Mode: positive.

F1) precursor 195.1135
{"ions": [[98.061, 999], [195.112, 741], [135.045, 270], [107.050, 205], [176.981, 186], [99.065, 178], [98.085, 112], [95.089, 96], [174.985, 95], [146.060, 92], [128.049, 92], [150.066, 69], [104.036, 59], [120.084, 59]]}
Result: Composition C10H15N2O2+; not identified further. This scan alone may not settle the call. (p = 0.98). Elutes at 8.2 min.
Fragment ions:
  98.061 C5H8NO+ loss of C5H7NO
  107.050 C7H7O+ loss of C3H8N2O
  128.049 C9H6N+ loss of CH9NO2
  135.045 C8H7O2+ loss of C2H8N2
  146.060 C9H8NO+ loss of CH7NO
  195.112 precursor

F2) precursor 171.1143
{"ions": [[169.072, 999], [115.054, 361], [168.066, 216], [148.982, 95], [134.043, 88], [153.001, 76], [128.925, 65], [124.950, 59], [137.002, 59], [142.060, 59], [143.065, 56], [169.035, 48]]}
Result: Best ion formula, uncertain: C8H15N2O2+. Some main peaks are unassigned, so the spectrum may be mixed. Elutes at 8.2 min.

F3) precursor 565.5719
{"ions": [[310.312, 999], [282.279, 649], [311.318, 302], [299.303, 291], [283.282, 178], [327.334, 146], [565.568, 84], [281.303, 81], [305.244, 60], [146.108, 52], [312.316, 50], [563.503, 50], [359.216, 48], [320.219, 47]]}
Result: [M+H]+ of C36H72N2O2; a weak lead is N-[2-(hexadecanoylamino)ethyl]octadecanamide, CCCCCCCCCCCCCCCCCC(=O)NCCNC(=O)CCCCCCCCCCCCCCC or something close to it. This scan alone may not settle the call. (p = 0.68). Elutes at 11.1 min.
Fragment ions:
  282.279 C18H36NO+
  299.303 C18H39N2O+
  305.244 C20H33O2+
  310.312 C20H40NO+
  327.334 C20H43N2O+
  565.568 precursor
Ranked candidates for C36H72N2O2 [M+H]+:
  N-[2-(hexadecanoylamino)ethyl]octadecanamide, CCCCCCCCCCCCCCCCCC(=O)NCCNC(=O)CCCCCCCCCCCCCCC: 68%
  none of these: 32%

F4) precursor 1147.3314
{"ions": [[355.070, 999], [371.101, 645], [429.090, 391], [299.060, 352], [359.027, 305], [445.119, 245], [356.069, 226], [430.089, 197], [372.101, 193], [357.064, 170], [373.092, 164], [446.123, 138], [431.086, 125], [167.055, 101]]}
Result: Likely siloxane background ion. (p = 0.95). Elutes at 12.3 min.

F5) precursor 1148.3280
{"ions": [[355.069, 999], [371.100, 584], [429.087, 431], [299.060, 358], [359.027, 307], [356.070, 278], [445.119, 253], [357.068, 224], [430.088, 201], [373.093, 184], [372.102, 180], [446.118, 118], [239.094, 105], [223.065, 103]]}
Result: Likely siloxane background ion. (p = 0.95). Elutes at 12.3 min.

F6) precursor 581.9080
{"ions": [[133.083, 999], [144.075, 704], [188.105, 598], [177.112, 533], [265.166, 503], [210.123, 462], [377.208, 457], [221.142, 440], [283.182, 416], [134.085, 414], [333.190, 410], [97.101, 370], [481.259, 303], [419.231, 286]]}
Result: Small ions: 144.075 C5H10N3O2+, 97.101 C7H13+. Elutes at 13.3 min.

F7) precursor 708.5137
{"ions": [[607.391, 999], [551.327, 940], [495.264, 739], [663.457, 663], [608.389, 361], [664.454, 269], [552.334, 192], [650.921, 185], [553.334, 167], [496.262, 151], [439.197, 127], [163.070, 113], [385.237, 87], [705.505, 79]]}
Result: Neutral losses: C2H7N to 663.457. Elutes at 13.4 min.

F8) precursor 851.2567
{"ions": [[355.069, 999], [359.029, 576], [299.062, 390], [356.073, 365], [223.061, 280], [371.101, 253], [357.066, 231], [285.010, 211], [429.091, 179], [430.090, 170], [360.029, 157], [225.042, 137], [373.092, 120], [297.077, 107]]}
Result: Likely siloxane background ion. (p = 0.95). Elutes at 13.4 min.

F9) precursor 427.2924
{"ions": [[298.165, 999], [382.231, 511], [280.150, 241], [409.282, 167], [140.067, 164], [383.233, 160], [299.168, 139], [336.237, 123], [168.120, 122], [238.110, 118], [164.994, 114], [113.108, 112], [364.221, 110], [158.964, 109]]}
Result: Neutral losses: H2O to 409.282, C2H7N to 382.231. Small ions: 113.108 C6H13N2+. Ranked ion formulas (unconfirmed): C21H39N4O5+ (72% of fragment height). Elutes at 20.4 min.

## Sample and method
Study organism: Colostethus panamansis
MS platform: maXis
Study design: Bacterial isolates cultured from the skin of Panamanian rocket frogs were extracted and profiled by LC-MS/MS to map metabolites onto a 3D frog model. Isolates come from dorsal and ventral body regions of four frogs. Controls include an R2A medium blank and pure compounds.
Setting: ventral skin
Extract: ethyl acetate
Medium: R2A broth
Title: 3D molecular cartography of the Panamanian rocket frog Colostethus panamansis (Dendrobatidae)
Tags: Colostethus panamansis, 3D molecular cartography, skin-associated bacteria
